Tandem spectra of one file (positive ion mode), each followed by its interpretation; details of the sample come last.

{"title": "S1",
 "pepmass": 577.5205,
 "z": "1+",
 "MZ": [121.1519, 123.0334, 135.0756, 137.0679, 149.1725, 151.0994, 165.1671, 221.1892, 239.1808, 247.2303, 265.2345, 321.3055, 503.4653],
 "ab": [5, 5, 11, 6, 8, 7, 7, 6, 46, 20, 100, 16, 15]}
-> The ion is C37H69O4+. A better scan would help confirm this. Some main peaks are unassigned, so the spectrum may be mixed. Retention time: 1260 s.

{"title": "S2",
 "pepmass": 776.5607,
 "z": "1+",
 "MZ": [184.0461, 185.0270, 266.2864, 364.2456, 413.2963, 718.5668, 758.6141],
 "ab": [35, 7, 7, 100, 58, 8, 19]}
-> Ion formula probably C45H79NO7P+. A better scan would help confirm this. Retention time: 1261 s.

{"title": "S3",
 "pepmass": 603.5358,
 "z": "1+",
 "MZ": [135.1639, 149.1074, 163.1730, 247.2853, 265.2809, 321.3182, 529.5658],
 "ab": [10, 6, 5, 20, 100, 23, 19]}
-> Ion formula probably C39H71O4+. A better scan would help confirm this. Some main peaks are unassigned, so the spectrum may be mixed. Retention time: 1267 s.

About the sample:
Organism: Homo sapiens
Instrument: LTQ Orbitrap Velos
Preparation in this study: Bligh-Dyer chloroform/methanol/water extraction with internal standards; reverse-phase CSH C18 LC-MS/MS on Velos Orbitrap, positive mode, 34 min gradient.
Material: cells
Strain: HEK293T
Time: 48 h
Title: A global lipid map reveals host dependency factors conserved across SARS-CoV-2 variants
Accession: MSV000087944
